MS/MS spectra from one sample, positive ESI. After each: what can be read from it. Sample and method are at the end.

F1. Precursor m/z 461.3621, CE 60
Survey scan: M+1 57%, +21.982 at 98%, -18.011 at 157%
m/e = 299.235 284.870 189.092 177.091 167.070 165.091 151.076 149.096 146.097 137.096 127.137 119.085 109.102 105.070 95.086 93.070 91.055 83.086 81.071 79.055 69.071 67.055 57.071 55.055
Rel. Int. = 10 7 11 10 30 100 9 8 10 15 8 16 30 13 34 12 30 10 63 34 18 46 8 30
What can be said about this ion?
Ion C29H49O4+, likely [M+H]+ of C29H48O4; structure open. Likely class: Prenol lipids. Elutes at 11.3 min.
Peaks: 55.055 C4H7+; 57.071 C4H9+; 67.055 C5H7+; 69.071 C5H9+; 79.055 C6H7+; 81.071 C6H9+; 83.086 C6H11+; 91.055 C7H7+; 93.070 C7H9+; 95.086 C7H11+; 105.070 C8H9+; 109.102 C8H13+; 119.085 C9H11+; 137.096 C9H13O+; 149.096 C10H13O+; 151.076 C9H11O2+; 165.091 C10H13O2+; 167.070 C9H11O3+; 177.091 C11H13O2+; 189.092 C12H13O2+
Structure candidates for C29H48O4 [M+H]+, most likely first: 13'-carboxy-alpha-tocopherol, Cc1c(C)c2c(c(C)c1O)CCC(C)(CCCC(C)CCCC(C)CCCC(C)C(=O)O)O2, p=22%; CCCC(Oc1c(C)c(C)c2c(c1C)CCC(C)(CCCC(C)CCCC(C)C)O2)C(=O)O, p=9%; other, p=69%

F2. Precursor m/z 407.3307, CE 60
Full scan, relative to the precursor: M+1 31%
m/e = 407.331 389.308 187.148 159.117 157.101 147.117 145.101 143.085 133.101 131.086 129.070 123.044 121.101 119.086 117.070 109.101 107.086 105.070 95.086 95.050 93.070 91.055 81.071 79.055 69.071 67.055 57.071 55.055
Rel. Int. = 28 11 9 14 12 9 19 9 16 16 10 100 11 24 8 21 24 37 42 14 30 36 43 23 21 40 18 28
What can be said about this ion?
Ion formula C29H43O+; adduct and structure open. This ion alone may not settle the call. Elutes at 10.1 min.
Peaks: 55.055 C4H7+; 57.071 C4H9+; 67.055 C5H7+; 69.071 C5H9+; 79.055 C6H7+; 81.071 C6H9+; 91.055 C7H7+; 93.070 C7H9+; 95.050 C6H7O+; 95.086 C7H11+; 105.070 C8H9+; 107.086 C8H11+; 109.101 C8H13+; 117.070 C9H9+; 119.086 C9H11+; 121.101 C9H13+; 129.070 C10H9+; 131.086 C10H11+; 133.101 C10H13+; 143.085 C11H11+; 145.101 C11H13+; 147.117 C11H15+; 159.117 C12H15+; 187.148 C14H19+; 407.331 precursor

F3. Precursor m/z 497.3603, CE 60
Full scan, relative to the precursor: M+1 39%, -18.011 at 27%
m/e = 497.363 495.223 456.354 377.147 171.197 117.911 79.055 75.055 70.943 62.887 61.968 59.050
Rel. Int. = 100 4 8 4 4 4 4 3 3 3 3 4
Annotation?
Ion formula probably C30H50NaO4+. This ion alone may not settle the call. Elutes at 10.9 min.

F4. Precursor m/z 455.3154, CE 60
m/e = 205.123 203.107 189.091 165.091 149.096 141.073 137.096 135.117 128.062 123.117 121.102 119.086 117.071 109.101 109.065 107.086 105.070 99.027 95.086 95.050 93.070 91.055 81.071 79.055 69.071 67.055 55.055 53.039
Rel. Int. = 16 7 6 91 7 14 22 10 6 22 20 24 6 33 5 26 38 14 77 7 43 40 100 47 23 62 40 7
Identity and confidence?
Tentatively 13'-carboxy-alpha-tocotrienol, CC(=CCCC(C)=CCCC1(C)CCc2c(C)c(O)c(C)c(C)c2O1)CCC=C(C)C(=O)O or a related isomer (C29H42O4, [M+H]+). Likely class: Prenol lipids. The spectrum may be mixed. Elutes at 10.9 min.
Peaks: 53.039 C4H5+; 55.055 C4H7+; 67.055 C5H7+; 69.071 C5H9+; 79.055 C6H7+; 81.071 C6H9+; 91.055 C7H7+; 93.070 C7H9+; 95.050 C6H7O+; 95.086 C7H11+; 105.070 C8H9+; 107.086 C8H11+; 109.065 C7H9O+; 109.101 C8H13+; 117.071 C9H9+; 119.086 C9H11+; 121.102 C9H13+; 123.117 C9H15+; 135.117 C10H15+; 137.096 C9H13O+; 149.096 C10H13O+; 165.091 C10H13O2+; 189.091 C12H13O2+; 203.107 C13H15O2+; 205.123 C13H17O2+
Structure candidates for C29H42O4 [M+H]+, most likely first: 13'-carboxy-alpha-tocotrienol, CC(=CCCC(C)=CCCC1(C)CCc2c(C)c(O)c(C)c(C)c2O1)CCC=C(C)C(=O)O, p=36%; CC(=CCCC1(C)CCc2cc(O)c(C)c(C)c2O1)CCC=C(C)CC(C)C=C(C)C(=O)O, p=7%; other, p=57%

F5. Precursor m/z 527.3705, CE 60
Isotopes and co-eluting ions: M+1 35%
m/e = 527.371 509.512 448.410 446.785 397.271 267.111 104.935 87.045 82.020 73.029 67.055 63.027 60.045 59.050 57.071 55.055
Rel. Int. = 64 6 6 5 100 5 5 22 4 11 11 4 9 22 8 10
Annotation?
Low-mass fragments fit 87.045 C4H7O2+, 73.029 C3H5O2+, 59.050 C3H7O+. No confident formula. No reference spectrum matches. Elutes at 11.9 min.

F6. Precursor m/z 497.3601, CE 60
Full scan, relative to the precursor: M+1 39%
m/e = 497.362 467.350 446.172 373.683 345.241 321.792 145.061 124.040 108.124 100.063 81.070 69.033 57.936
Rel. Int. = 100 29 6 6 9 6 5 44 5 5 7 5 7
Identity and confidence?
Low-mass fragments fit 145.061 C5H9N2O3+, 124.040 C6H6NO2+, 81.070 C6H9+. Candidate ion formulas, none certain: C28H45N6O2+ (score 0.19, explains 54%). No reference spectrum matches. Elutes at 9.4 min.

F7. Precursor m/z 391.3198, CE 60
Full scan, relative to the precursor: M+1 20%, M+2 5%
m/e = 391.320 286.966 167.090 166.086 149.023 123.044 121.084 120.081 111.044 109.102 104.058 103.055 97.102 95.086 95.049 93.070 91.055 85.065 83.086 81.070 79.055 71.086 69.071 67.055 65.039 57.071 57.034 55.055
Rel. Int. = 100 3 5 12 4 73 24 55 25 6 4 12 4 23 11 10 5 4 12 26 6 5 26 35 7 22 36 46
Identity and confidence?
Low-mass fragments fit 123.044 C7H7O2+, 120.081 C8H10N+, 111.044 C6H7O2+, 109.102 C8H13+, 103.055 C8H7+, 97.102 C7H13+, 95.086 C7H11+, 95.049 C6H7O+, 93.070 C7H9+, 91.055 C7H7+, 85.065 C5H9O+, 83.086 C6H11+, 81.070 C6H9+, 79.055 C6H7+, 71.086 C5H11+, 67.055 C5H7+. Possible markers: 120.081 (phenylalanine immonium). No confident formula. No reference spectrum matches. Elutes at 10.8 min.

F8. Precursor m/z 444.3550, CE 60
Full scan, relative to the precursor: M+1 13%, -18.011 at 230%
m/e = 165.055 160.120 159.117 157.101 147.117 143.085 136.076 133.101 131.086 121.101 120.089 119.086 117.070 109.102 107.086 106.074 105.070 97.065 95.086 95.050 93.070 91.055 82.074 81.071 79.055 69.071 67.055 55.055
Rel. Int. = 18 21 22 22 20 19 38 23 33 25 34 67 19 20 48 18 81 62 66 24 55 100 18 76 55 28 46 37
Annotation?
Ion C29H47O3+, likely [M+H]+ of C29H46O3; structure open. What was isolated is the M+1 isotope of that ion. Elutes at 9.4 min.

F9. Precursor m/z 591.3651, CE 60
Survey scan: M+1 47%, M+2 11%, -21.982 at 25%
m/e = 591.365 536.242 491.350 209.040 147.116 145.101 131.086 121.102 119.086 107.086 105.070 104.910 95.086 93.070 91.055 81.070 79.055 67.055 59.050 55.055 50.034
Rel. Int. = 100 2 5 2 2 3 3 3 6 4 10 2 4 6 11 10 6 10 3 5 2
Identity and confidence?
Low-mass fragments fit 145.101 C11H13+, 131.086 C10H11+, 121.102 C9H13+, 119.086 C9H11+, 107.086 C8H11+, 105.070 C8H9+, 95.086 C7H11+, 93.070 C7H9+, 91.055 C7H7+, 81.070 C6H9+. Possible markers: 91.055 (benzyl or tropylium). No confident formula. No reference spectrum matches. Elutes at 10.6 min.

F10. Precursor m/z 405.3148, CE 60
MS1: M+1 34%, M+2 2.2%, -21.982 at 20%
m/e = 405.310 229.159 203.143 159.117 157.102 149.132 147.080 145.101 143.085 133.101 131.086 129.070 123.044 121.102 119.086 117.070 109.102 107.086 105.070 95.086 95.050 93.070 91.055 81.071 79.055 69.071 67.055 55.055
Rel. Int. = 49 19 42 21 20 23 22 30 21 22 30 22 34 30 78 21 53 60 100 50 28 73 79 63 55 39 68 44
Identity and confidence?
Ion formula probably C29H41O+. This ion alone may not settle the call. Elutes at 9.5 min.
Peaks: 55.055 C4H7+; 67.055 C5H7+; 69.071 C5H9+; 79.055 C6H7+; 81.071 C6H9+; 91.055 C7H7+; 93.070 C7H9+; 95.050 C6H7O+; 95.086 C7H11+; 105.070 C8H9+; 107.086 C8H11+; 109.102 C8H13+; 117.070 C9H9+; 119.086 C9H11+; 121.102 C9H13+; 129.070 C10H9+; 131.086 C10H11+; 133.101 C10H13+; 143.085 C11H11+; 145.101 C11H13+; 147.080 C10H11O+; 149.132 C11H17+; 157.102 C12H13+; 159.117 C12H15+; 203.143 C14H19O+

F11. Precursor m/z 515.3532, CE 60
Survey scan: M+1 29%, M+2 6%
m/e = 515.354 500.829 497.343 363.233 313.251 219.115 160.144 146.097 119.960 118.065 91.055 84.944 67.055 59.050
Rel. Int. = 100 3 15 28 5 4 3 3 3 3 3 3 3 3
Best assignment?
Candidate ion formulas, none certain: C35H47O3+ (score 0.54, explains 38%). If C35H47O3+: assigned ions: 497.343 C35H45O2+, 363.233 C25H31O2+, 91.055 C7H7+, 67.055 C5H7+, 59.050 C3H7O+. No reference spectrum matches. Elutes at 11.0 min.

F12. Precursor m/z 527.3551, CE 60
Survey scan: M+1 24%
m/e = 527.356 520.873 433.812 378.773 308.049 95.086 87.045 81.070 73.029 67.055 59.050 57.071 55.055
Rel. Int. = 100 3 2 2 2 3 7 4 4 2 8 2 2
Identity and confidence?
Low-mass fragments fit 95.086 C7H11+, 87.045 C4H7O2+, 81.070 C6H9+, 73.029 C3H5O2+, 55.055 C4H7+. No confident formula. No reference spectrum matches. Elutes at 11.0 min.

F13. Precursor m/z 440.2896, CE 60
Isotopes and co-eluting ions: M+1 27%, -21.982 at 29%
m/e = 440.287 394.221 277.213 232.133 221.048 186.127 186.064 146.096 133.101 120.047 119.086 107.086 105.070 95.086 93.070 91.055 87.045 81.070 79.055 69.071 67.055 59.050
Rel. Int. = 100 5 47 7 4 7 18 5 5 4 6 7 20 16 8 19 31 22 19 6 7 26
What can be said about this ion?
Low-mass fragments fit 119.086 C9H11+, 107.086 C8H11+, 105.070 C8H9+, 95.086 C7H11+, 93.070 C7H9+, 91.055 C7H7+, 87.045 C4H7O2+, 81.070 C6H9+, 79.055 C6H7+. Possible markers: 91.055 (benzyl or tropylium). No confident formula. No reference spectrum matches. Elutes at 10.6 min.

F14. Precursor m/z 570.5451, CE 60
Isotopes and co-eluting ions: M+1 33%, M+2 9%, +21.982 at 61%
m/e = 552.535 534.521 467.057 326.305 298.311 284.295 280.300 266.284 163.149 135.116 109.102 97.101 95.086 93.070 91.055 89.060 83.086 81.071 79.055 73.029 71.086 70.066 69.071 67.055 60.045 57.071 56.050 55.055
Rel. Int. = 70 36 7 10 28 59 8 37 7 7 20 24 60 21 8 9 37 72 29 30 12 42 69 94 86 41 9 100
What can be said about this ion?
Ion C35H72NO4+, likely [M+H]+ of C35H71NO4; structure open. Likely class: Sphingolipids. Elutes at 10.9 min.
Peaks: 55.055 C4H7+; 56.050 C3H6N+; 57.071 C4H9+; 60.045 C2H6NO+; 67.055 C5H7+; 69.071 C5H9+; 70.066 C4H8N+; 71.086 C5H11+; 73.029 C3H5O2+; 79.055 C6H7+; 81.071 C6H9+; 83.086 C6H11+; 91.055 C7H7+; 93.070 C7H9+; 95.086 C7H11+; 97.101 C7H13+; 109.102 C8H13+; 163.149 C12H19+

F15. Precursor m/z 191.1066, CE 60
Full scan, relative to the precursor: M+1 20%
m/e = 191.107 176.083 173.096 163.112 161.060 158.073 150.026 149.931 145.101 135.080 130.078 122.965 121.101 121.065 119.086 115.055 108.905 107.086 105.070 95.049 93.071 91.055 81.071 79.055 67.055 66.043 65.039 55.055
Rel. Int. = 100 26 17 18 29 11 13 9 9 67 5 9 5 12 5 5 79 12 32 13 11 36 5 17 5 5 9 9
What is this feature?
Ion formula C12H15O2+; adduct and structure open. Elutes at 10.4 min.
Peaks: 55.055 C4H7+ loss of C8H8O2; 65.039 C5H5+ loss of C7H10O2; 67.055 C5H7+ loss of C7H8O2; 79.055 C6H7+ loss of C6H8O2; 81.071 C6H9+ loss of C6H6O2; 91.055 C7H7+ loss of C5H8O2; 93.071 C7H9+ loss of C5H6O2; 95.049 C6H7O+ loss of C6H8O; 105.070 C8H9+ loss of C4H6O2; 107.086 C8H11+ loss of C4H4O2; 115.055 C9H7+ loss of C3H8O2; 119.086 C9H11+ loss of C3H4O2; 121.065 C8H9O+ loss of C4H6O; 121.101 C9H13+ loss of C3H2O2; 135.080 C9H11O+ loss of C3H4O; 145.101 C11H13+ loss of CH2O2; 158.073 C11H10O+•; 161.060 C10H9O2+ loss of C2H6; 163.112 C11H15O+ loss of CO; 173.096 C12H13O+ loss of H2O; 176.083 C11H12O2+•; 191.107 precursor

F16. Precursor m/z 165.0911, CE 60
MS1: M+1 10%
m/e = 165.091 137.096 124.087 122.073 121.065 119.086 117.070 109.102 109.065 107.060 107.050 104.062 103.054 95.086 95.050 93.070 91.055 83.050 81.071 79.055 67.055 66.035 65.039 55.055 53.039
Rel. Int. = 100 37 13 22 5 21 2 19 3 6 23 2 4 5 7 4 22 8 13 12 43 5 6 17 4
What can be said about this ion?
Ion C10H13O2+, likely [M+H]+ of C10H12O2; structure open. Elutes at 11.7 min.
Peaks: 53.039 C4H5+ loss of C6H8O2; 55.055 C4H7+ loss of C6H6O2; 65.039 C5H5+ loss of C5H8O2; 67.055 C5H7+ loss of C5H6O2; 79.055 C6H7+ loss of C4H6O2; 81.071 C6H9+ loss of C4H4O2; 83.050 C5H7O+ loss of C5H6O; 91.055 C7H7+ loss of C3H6O2; 93.070 C7H9+ loss of C3H4O2; 95.050 C6H7O+ loss of C4H6O; 95.086 C7H11+ loss of C3H2O2; 103.054 C8H7+ loss of C2H6O2; 107.050 C7H7O+ loss of C3H6O; 109.065 C7H9O+ loss of C3H4O; 109.102 C8H13+ loss of C2O2; 117.070 C9H9+ loss of CH4O2; 119.086 C9H11+ loss of CH2O2; 121.065 C8H9O+ loss of C2H4O; 122.073 C8H10O+•; 137.096 C9H13O+ loss of CO; 165.091 precursor

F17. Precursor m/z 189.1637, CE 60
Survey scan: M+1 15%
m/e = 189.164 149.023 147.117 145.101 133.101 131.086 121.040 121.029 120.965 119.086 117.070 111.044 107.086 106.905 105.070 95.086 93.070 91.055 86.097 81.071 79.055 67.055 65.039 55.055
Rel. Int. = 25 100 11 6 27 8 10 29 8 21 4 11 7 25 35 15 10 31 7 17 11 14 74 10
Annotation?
Ion formula C14H21+; adduct and structure open. Elutes at 9.8 min.
Peaks: 55.055 C4H7+ loss of C10H14; 65.039 C5H5+ loss of C9H16; 67.055 C5H7+ loss of C9H14; 79.055 C6H7+ loss of C8H14; 81.071 C6H9+ loss of C8H12; 91.055 C7H7+ loss of C7H14; 93.070 C7H9+ loss of C7H12; 95.086 C7H11+ loss of C7H10; 105.070 C8H9+ loss of C6H12; 107.086 C8H11+ loss of C6H10; 117.070 C9H9+ loss of C5H12; 119.086 C9H11+ loss of C5H10; 131.086 C10H11+ loss of C4H10; 133.101 C10H13+ loss of C4H8; 145.101 C11H13+ loss of C3H8; 147.117 C11H15+ loss of C3H6; 189.164 precursor

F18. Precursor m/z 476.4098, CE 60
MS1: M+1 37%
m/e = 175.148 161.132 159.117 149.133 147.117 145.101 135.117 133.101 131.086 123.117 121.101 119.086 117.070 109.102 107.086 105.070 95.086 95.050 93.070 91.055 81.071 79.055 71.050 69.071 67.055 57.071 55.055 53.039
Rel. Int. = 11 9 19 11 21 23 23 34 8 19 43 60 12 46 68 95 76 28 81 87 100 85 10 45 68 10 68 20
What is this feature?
Ion C30H54NO3+, likely [M+NH4]+ of C30H50O3; structure open. Elutes at 11.5 min.
Peaks: 53.039 C4H5+; 55.055 C4H7+; 57.071 C4H9+; 67.055 C5H7+; 69.071 C5H9+; 71.050 C4H7O+; 79.055 C6H7+; 81.071 C6H9+; 91.055 C7H7+; 93.070 C7H9+; 95.050 C6H7O+; 95.086 C7H11+; 105.070 C8H9+; 107.086 C8H11+; 109.102 C8H13+; 117.070 C9H9+; 119.086 C9H11+; 121.101 C9H13+; 123.117 C9H15+; 131.086 C10H11+; 133.101 C10H13+; 135.117 C10H15+; 145.101 C11H13+; 147.117 C11H15+; 149.133 C11H17+; 159.117 C12H15+

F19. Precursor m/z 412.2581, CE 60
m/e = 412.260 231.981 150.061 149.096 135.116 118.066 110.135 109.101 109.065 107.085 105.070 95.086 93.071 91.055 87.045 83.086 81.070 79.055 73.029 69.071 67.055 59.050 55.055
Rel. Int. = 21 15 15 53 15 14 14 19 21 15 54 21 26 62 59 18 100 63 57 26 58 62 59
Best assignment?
Low-mass fragments fit 118.066 C8H8N+, 109.065 C7H9O+, 105.070 C8H9+, 95.086 C7H11+, 93.071 C7H9+, 91.055 C7H7+, 87.045 C4H7O2+, 83.086 C6H11+, 81.070 C6H9+, 79.055 C6H7+, 73.029 C3H5O2+, 69.071 C5H9+. Possible markers: 91.055 (benzyl or tropylium). No confident formula. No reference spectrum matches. The spectrum may be mixed. Elutes at 9.5 min.

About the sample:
Organism: Rattus norvegicus
Acquired on: Thermo Q Exactive Orbitrap
Time: 2 weeks
Health: CCl4-induced liver fibrosis
Material: feces
Treatment: Rhododendron molle extract
Dose: 0.315 g/kg body weight
Study: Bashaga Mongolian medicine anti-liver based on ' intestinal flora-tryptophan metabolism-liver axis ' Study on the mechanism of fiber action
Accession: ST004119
